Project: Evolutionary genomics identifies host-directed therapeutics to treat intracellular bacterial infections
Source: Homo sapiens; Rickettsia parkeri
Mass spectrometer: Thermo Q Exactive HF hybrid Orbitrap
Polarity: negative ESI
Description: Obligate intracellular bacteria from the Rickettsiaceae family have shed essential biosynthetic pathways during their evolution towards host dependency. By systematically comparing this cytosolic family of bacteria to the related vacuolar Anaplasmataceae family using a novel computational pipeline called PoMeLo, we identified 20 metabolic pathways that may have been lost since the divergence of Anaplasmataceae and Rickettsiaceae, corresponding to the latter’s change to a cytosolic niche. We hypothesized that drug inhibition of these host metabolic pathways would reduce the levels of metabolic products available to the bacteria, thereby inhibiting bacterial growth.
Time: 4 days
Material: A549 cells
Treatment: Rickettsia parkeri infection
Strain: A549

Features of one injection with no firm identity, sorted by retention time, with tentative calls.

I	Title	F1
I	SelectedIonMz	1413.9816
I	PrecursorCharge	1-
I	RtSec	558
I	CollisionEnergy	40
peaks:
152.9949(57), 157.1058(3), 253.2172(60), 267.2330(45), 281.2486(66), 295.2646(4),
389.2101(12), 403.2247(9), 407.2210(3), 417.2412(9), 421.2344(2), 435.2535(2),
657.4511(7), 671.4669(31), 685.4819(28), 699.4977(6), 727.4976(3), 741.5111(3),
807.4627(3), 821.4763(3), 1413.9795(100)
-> Tentatively the lipid CL 69:4 (C78H144O17P2, [M-H]-). This scan alone may not settle the call. (p = 0.66).
Assigned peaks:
- 152.9949: C3H6O5P-
- 253.2172: C16H29O2-
- 267.2330: C17H31O2-
- 281.2486: C18H33O2-
- 295.2646: C19H35O2-
- 389.2101: C19H34O6P-
- 403.2247: C20H36O6P-
- 417.2412: C21H38O6P-
- 1413.9795: precursor

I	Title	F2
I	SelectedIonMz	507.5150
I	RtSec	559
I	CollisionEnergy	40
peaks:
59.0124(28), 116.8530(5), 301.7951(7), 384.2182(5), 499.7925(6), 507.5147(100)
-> Best ion formula, uncertain: C34H67O2-.

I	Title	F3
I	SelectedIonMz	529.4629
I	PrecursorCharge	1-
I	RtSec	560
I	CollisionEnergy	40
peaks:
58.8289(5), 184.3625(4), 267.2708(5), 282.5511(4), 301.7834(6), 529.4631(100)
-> Best ion formula, uncertain: C35H61O3-. This scan alone may not settle the call.

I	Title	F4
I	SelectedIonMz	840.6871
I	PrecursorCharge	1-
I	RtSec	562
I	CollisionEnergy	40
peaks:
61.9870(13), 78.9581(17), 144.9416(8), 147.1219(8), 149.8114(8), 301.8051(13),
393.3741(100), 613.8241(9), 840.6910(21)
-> Best ion formula, uncertain: C49H95NO7P-. This scan alone may not settle the call. (p = 0.75).
Assigned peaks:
- 78.9581: O3P-
- 393.3741: C26H49O2-
- 840.6910: precursor

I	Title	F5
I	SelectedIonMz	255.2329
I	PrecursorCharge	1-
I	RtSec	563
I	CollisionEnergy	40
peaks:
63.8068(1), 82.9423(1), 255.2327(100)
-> Best ion formula, uncertain: C16H31O2-. This scan alone may not settle the call.

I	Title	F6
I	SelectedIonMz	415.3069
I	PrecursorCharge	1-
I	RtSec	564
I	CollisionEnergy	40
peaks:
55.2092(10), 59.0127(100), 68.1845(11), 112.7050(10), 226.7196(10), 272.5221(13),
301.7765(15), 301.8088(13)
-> Best ion formula, uncertain: C23H43O6-. This scan alone may not settle the call.

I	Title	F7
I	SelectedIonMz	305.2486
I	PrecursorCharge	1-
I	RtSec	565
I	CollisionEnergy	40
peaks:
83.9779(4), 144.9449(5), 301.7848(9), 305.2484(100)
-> Best ion formula, uncertain: C20H33O2-. This scan alone may not settle the call.

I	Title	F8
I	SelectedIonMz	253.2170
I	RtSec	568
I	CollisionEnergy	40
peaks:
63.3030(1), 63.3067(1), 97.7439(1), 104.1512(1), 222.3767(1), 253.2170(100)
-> Best ion formula, uncertain: C16H29O2-. This scan alone may not settle the call.

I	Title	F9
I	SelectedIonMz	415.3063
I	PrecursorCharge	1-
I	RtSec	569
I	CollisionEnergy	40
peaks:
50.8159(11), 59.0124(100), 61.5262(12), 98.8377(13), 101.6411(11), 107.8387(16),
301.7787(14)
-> Best ion formula, uncertain: C23H43O6-. This scan alone may not settle the call.

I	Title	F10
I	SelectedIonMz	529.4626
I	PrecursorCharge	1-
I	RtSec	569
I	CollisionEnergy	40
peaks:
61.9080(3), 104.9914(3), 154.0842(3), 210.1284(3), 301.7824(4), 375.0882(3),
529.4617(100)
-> Best ion formula, uncertain: C35H61O3-. This scan alone may not settle the call.

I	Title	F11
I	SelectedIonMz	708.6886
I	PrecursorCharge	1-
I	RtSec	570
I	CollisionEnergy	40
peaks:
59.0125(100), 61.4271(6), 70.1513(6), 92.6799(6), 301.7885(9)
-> Best ion formula, uncertain: C45H90NO4-. This scan alone may not settle the call.

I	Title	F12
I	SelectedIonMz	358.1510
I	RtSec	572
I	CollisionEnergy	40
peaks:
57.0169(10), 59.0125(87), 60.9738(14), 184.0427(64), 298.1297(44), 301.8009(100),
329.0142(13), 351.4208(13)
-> Best ion formula, uncertain: C16H24NO8-. Some main peaks are unassigned, so the spectrum may be mixed.

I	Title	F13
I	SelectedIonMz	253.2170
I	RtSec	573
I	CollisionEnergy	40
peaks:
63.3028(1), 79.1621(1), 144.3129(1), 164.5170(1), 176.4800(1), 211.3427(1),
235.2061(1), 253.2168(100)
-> Best ion formula, uncertain: C16H29O2-. This scan alone may not settle the call.

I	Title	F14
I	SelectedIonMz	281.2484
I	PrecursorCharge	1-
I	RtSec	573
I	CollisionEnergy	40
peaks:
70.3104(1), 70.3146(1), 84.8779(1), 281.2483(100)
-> Best ion formula, uncertain: C18H33O2-. This scan alone may not settle the call.

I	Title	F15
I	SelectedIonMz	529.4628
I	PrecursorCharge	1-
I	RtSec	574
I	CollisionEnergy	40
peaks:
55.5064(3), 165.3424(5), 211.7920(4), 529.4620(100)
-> Best ion formula, uncertain: C35H61O3-. This scan alone may not settle the call.

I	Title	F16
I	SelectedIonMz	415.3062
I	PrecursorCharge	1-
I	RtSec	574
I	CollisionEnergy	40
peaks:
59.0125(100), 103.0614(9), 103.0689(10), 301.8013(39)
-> Best ion formula, uncertain: C23H43O6-. This scan alone may not settle the call.
